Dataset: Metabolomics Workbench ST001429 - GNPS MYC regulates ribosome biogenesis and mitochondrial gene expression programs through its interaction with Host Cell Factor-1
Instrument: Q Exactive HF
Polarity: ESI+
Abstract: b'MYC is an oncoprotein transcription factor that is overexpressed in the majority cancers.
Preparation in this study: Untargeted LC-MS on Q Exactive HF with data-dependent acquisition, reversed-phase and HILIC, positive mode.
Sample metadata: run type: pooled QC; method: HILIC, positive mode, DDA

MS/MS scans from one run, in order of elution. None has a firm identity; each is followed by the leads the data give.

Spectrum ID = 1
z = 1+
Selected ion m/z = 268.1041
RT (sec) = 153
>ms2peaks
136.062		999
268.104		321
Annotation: Likely formula C10H13N5O4 ([M+H]+, ion C10H14N5O4+). (p = 0.81).
Candidates for C10H13N5O4 [M+H]+, with the chance of each: 2-(hydroxymethyl)-5-(2-imino-1H-purin-9-yl)oxolane-3,4-diol, N=c1nc2c(c[nH]1)ncn2C1OC(CO)C(O)C1O: 11%; Adenosine, Nc1ncnc2c1ncn2C1OC(CO)C(O)C1O: 7%; 2-(6-aminopurin-9-yl)-5-methoxyoxolane-3,4-diol, COC1OC(n2cnc3c(N)ncnc32)C(O)C1O: 5%; none of these: 77%
Fragment ions: 268.104: precursor; 136.062: C5H6N5+

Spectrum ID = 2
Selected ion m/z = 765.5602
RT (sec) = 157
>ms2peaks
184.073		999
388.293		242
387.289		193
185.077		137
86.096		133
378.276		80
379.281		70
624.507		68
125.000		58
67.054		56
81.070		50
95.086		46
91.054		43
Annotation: Tentative composition C44H79NO7P+. What was isolated is the M+1 isotope of that ion. (p = 0.69)

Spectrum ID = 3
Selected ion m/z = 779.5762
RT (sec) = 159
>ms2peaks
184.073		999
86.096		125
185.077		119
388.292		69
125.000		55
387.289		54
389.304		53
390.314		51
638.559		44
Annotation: Likely the lipid PE O-40:6 (C45H80NO7P, [M+H]+). What was isolated is the M+1 isotope of that ion. (p = 0.76)

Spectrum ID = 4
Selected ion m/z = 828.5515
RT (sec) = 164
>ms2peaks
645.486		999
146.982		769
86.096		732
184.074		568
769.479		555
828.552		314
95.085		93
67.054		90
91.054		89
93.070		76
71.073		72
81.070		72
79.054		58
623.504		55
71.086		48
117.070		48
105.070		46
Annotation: Likely formula C46H80NO8P ([M+Na]+, ion C46H80NNaO8P+). Likely class: Glycerophospholipids. (p = 0.84).
Fragment ions: 828.552: precursor; 769.479: C43H71NaO8P+ (loss of C3H9N); 623.504: C41H67O4+; 146.982: C2H5NaO4P+; 117.070: C9H9+; 105.070: C8H9+; 95.085: C7H11+; 93.070: C7H9+; 91.054: C7H7+; 86.096: C5H12N+; 81.070: C6H9+; 79.054: C6H7+; 71.086: C5H11+; 67.054: C5H7+

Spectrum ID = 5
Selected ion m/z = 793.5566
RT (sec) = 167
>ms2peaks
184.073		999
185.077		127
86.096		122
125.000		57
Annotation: Tentative composition C45H79NO8P+.

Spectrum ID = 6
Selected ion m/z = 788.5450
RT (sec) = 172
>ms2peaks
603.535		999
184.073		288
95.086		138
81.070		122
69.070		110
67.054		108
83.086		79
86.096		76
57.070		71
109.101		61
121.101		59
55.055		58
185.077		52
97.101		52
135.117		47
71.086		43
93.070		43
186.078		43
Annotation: Likely formula C42H78NO10P ([M+H]+, ion C42H79NO10P+). Likely class: Glycerophospholipids. (p = 0.95).
Fragment ions: 603.535: C39H71O4+; 184.073: C5H15NO4P+; 135.117: C10H15+; 121.101: C9H13+; 109.101: C8H13+; 97.101: C7H13+; 95.086: C7H11+; 93.070: C7H9+; 86.096: C5H12N+; 83.086: C6H11+; 81.070: C6H9+; 71.086: C5H11+; 69.070: C5H9+; 67.054: C5H7+; 57.070: C4H9+; 55.055: C4H7+

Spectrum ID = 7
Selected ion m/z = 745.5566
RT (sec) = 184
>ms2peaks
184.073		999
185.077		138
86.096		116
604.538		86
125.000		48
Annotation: Ion formula C41H79NO8P+; adduct and structure open. Likely class: Glycerophospholipids. What was isolated is the M+1 isotope of that ion. (p = 0.93)

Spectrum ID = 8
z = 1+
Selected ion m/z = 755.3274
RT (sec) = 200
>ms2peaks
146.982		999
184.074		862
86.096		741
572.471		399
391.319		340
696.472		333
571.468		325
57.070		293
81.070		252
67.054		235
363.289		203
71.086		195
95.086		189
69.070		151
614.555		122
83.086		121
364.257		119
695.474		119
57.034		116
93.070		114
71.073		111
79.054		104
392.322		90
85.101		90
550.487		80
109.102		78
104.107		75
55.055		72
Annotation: Low-mass fragments fit 109.102 C8H13+, 104.107 C5H14NO+, 95.086 C7H11+, 93.070 C7H9+, 86.096 C5H12N+, 85.101 C6H13+, 83.086 C6H11+, 81.070 C6H9+, 79.054 C6H7+, 71.086 C5H11+, 69.070 C5H9+, 67.054 C5H7+, 57.070 C4H9+, 57.034 C3H5O+. No formula scored well. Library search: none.

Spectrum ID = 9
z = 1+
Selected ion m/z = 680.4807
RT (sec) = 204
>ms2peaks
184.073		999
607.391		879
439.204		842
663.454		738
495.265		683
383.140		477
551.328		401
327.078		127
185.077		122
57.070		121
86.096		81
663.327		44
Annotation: Ion formula C42H67NO4P+; adduct and structure open. Likely class: Organic phosphoric acids and derivatives. A better scan would help confirm this. (p = 0.92).
Fragment ions: 663.454: C42H64O4P+ (loss of NH3); 607.391: C38H56O4P+ (loss of C4H11N); 551.328: C34H48O4P+; 495.265: C30H40O4P+; 439.204: C26H32O4P+; 383.140: C22H24O4P+; 327.078: C18H16O4P+; 184.073: C5H15NO4P+; 57.070: C4H9+

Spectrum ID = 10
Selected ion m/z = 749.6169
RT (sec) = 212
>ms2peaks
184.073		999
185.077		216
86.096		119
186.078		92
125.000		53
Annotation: Ranked ion formulas (unconfirmed): C41H86N2O7P+, score 0.53. Top candidate: [M+H]+ of C41H85N2O7P. If C41H86N2O7P+: main product ions: 184.073 C5H15NO4P+, 125.000 C2H6O4P+, 86.096 C5H12N+. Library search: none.

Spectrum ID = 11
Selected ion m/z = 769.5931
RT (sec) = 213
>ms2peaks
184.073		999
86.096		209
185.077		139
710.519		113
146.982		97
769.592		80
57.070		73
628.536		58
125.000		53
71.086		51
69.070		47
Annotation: Likely the lipid PC O-36:4 (C44H82NO7P, [M+H]+). What was isolated is the M+1 isotope of that ion. (p = 0.70)

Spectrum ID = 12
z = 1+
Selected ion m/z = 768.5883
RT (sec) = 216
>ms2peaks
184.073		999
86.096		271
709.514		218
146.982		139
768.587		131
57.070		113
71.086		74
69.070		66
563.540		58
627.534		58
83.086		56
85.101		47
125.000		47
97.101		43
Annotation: Tentative composition C44H83NO7P+. Likely class: Glycerophospholipids. (p = 0.85).
Fragment ions: 768.587: precursor; 627.534: C41H71O4+; 563.540: C37H71O3+; 184.073: C5H15NO4P+; 125.000: C2H6O4P+; 97.101: C7H13+; 86.096: C5H12N+; 85.101: C6H13+; 83.086: C6H11+; 71.086: C5H11+; 69.070: C5H9+; 57.070: C4H9+

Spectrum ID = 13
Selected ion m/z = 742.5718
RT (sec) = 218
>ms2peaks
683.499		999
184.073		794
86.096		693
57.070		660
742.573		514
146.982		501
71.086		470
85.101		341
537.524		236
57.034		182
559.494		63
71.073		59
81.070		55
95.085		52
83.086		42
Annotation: Tentative composition C40H82NNaO7P+. (p = 0.53).
Fragment ions: 742.573: precursor; 683.499: C37H73NaO7P+ (loss of C3H9N); 537.524: C35H69O3+; 146.982: C2H5NaO4P+; 95.085: C7H11+; 86.096: C5H12N+; 85.101: C6H13+; 83.086: C6H11+; 81.070: C6H9+; 71.086: C5H11+; 57.070: C4H9+; 57.034: C3H5O+

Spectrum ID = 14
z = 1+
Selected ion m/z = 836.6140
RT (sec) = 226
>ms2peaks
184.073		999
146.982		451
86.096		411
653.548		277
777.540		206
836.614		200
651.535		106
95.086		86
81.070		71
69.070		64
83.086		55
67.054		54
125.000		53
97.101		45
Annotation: Precursor loses C3H9N to 777.540. Low-mass fragments fit 95.086 C7H11+, 86.096 C5H12N+, 83.086 C6H11+, 81.070 C6H9+, 69.070 C5H9+, 67.054 C5H7+. No formula scored well. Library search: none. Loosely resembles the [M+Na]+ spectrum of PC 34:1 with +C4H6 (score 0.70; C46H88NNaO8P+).

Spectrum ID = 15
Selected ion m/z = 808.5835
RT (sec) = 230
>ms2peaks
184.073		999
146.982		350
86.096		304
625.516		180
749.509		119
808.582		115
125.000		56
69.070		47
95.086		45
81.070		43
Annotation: Tentative composition C44H84NNaO8P+. (p = 0.52).
Fragment ions: 808.582: precursor; 749.509: C41H75NaO8P+ (loss of C3H9N); 146.982: C2H5NaO4P+; 95.086: C7H11+; 86.096: C5H12N+; 81.070: C6H9+; 69.070: C5H9+
